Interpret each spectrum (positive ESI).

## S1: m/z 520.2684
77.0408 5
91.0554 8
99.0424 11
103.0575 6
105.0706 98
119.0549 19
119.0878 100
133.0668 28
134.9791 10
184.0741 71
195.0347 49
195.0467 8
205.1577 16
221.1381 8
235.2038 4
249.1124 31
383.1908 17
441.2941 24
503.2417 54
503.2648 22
Neutral losses: NH3 to 503.2417. By mass alone: 105.0706 C8H9+, 91.0554 C7H7+. tR 461 s.

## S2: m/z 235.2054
45.0373 16
55.0578 27
65.0432 20
67.0549 59 C5H7+ (C11H20O lost)
69.0706 25 C5H9+ (C11H18O lost)
73.0296 70
77.0377 5 C6H5+ (C10H22O lost)
79.0555 38 C6H7+ (C10H20O lost)
81.0712 49 C6H9+ (C10H18O lost)
81.0775 16
89.0616 17
91.0536 46 C7H7+ (C9H20O lost)
93.0718 64
95.0859 100 C7H11+ (C9H16O lost)
101.0613 24
107.0880 13
109.1020 41 C8H13+ (C8H14O lost)
121.1024 7 C9H13+ (C7H14O lost)
133.0983 52
137.1328 7 C10H17+ (C6H10O lost)
147.1173 15 C11H15+ (C5H12O lost)
235.2038 9 precursor
Best ion formula, uncertain: C16H27O+. Confidence 0.58. tR 461 s.

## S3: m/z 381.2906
94.0659 46 C6H8N+
136.1124 12 C9H14N+
213.1023 52 C13H13N2O+ (C12H24 lost)
255.1502 57 C16H19N2O+ (C9H18 lost)
297.1955 100 C19H25N2O+ (C6H12 lost)
303.2248 4
335.2046 7
339.2436 72 C22H31N2O+ (C3H6 lost)
381.2897 67 precursor
[M+H]+ of C25H36N2O; a weak lead is 1,3-bis[2,6-di(propan-2-yl)phenyl]urea, CC(C)c1cccc(C(C)C)c1NC(=O)Nc1c(C(C)C)cccc1C(C)C or something close to it. Class: Benzene and substituted derivatives. Confidence 0.52. tR 459 s.
Ranked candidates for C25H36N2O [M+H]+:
  1,3-bis[2,6-di(propan-2-yl)phenyl]urea, CC(C)c1cccc(C(C)C)c1NC(=O)Nc1c(C(C)C)cccc1C(C)C, p=37%
  none of these, p=63%

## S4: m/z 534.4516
102.0935 2
173.0852 2
219.1735 21 C15H23O+
256.2626 31 C16H34NO+
274.2840 2
438.3349 2
534.4503 100 precursor
Best ion formula, uncertain: C33H60NO4+. Confidence 0.52. tR 458 s.
Ranked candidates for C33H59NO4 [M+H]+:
  CCCCCCCCCCCCN(CCO)CCOC(=O)CCc1cc(C(C)(C)C)c(O)c(C(C)(C)C)c1 (in silico), p=13%
  none of these, p=87%

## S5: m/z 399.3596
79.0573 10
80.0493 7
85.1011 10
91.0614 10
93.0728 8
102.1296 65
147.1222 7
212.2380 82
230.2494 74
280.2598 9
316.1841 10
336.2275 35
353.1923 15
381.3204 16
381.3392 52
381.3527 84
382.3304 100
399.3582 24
Best ion formula, uncertain: C23H47N2O3+. tR 457 s.

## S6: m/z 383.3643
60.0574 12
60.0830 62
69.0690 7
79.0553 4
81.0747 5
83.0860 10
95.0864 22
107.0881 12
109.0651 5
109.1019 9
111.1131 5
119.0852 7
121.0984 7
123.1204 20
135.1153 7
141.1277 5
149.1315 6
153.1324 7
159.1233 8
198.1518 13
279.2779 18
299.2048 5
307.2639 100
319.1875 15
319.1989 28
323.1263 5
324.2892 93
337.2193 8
Best ion formula, uncertain: C23H47N2O2+. Some main peaks are unassigned, so the spectrum may be mixed. tR 462 s.

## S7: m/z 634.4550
71.0871 3
85.1047 2
87.0464 2
89.0612 10 C4H9O2+
121.0654 3 C8H9O+
133.0869 9 C6H13O3+
147.0820 3 C10H11O+
177.1110 5
209.1157 3
221.1409 2
247.2053 7 C17H27O+
265.1682 3
273.2183 3
291.2353 11
317.2480 2 C21H33O2+
320.2585 3 C20H34NO2+
335.2569 5 C21H35O3+
336.2397 2 C16H34NO6+
337.2331 6
491.2812 3
491.2988 2
573.4092 3
593.2719 2
617.4281 43 C33H61O10+ (NH3 lost)
634.4524 100 precursor
[M+NH4]+ of C33H60O10; best candidate, uncertain: Nonoxynol-9, CCCCCCCCCc1ccc(OCCOCCOCCOCCOCCOCCOCCOCCOCCO)cc1. A better scan would help confirm this. Confidence 0.53. tR 455 s.
Ranked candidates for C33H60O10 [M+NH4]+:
  Nonoxynol-9, CCCCCCCCCc1ccc(OCCOCCOCCOCCOCCOCCOCCOCCOCCO)cc1, p=53%
  none of these, p=47%

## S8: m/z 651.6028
273.2578 12 C20H33+
291.2689 29 C20H35O+
308.2939 100 C20H38NO+
324.2883 5 C20H38NO2+
325.2849 5 C19H37N2O2+
Best ion formula, uncertain: C40H79N2O4+. Confidence 0.86. tR 458 s.

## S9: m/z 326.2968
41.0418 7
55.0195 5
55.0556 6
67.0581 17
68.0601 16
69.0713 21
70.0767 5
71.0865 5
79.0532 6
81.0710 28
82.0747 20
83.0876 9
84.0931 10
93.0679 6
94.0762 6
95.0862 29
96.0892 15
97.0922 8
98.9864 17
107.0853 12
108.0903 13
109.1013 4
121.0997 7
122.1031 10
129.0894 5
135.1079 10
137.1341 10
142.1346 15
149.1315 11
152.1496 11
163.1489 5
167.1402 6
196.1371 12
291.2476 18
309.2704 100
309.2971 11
Best ion formula, uncertain: C20H38NO2+. What was isolated is the M+2 isotope of that ion. tR 461 s.

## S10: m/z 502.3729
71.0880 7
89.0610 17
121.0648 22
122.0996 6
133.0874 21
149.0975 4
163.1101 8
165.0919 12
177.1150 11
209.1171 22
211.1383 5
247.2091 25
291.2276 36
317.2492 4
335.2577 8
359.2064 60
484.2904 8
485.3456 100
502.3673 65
Neutral losses: NH3 to 485.3456. By mass alone: 89.0610 C4H9O2+. Often a marker: 89.0610 (polyethylene glycol unit); isomers are possible. tR 461 s.

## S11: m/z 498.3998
45.0415 5
57.0718 12
67.0581 5
71.0865 11 C5H11+
84.0853 5
85.1032 14
87.0447 8 C4H7O2+
89.0607 56 C4H9O2+
99.1174 14 C7H15+
105.0718 5
109.1040 5
117.0925 5 C6H13O2+
133.0866 52 C6H13O3+
151.1525 5
155.1807 16 C11H23+
173.0777 11
177.1106 17
195.1206 5
199.2020 5
221.1393 7 C10H21O5+
243.2206 8
243.2336 15 C15H31O2+
287.2579 28
308.2830 4
327.2092 35
382.2330 5
481.3748 100 C25H53O8+ (NH3 lost)
498.3968 56 precursor
[M+NH4]+ of C25H52O8; a weak lead is CCCCCCCCCCCOCCOCCOCCOCCOCCOCCOCCO or something close to it. Class: Organooxygen compounds. Confidence 0.50. tR 458 s.
Ranked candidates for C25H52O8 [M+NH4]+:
  CCCCCCCCCCCOCCOCCOCCOCCOCCOCCOCCO, p=50%
  none of these, p=50%

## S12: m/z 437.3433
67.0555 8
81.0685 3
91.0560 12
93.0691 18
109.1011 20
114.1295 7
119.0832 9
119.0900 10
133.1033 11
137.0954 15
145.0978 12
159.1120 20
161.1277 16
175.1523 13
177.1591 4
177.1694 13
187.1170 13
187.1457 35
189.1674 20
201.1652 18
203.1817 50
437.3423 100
The ion is C30H45O2+. Some main peaks are unassigned, so the spectrum may be mixed. tR 457 s.

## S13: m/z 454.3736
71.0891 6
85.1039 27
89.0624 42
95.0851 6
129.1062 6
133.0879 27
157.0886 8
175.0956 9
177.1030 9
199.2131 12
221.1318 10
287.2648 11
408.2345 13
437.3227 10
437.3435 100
The ion is C23H52NO7+. A better scan would help confirm this. tR 460 s.

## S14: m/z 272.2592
41.0412 5
71.0846 7 C5H11+
79.0585 6
87.0407 6
92.0610 4
212.2369 26 C14H30N+ (C2H4O2 lost)
230.2467 100 C14H32NO+ (C2H2O lost)
254.2356 11
254.2461 9
[M+H]+ of C16H33NO2; a weak lead is N-dodecyl-N-(2-hydroxyethyl)acetamide, CCCCCCCCCCCCN(CCO)C(C)=O or something close to it. Class: Carboxylic acids and derivatives. Confidence 0.67. tR 458 s.
Ranked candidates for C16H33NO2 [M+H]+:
  N-dodecyl-N-(2-hydroxyethyl)acetamide, CCCCCCCCCCCCN(CCO)C(C)=O, p=67%
  none of these, p=33%

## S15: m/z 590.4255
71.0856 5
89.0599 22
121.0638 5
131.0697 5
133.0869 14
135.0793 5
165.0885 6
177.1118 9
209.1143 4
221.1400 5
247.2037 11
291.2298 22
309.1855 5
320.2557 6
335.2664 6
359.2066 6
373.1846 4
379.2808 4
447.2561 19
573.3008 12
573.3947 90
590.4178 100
By mass alone: 133.0869 C6H13O3+, 89.0599 C4H9O2+, 71.0856 C5H11+. Often a marker: 133.0869 (polyethylene glycol unit), 89.0599 (polyethylene glycol unit); isomers are possible. tR 457 s.

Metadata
Source given for the study: unidentified soil organisms
MS platform: TripleTOF 5600
Study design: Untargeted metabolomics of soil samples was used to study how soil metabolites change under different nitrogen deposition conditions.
Material: soil
Method: positive mode, TripleTOF 5600
Dataset: Nitrogen deposition soil samples
Repository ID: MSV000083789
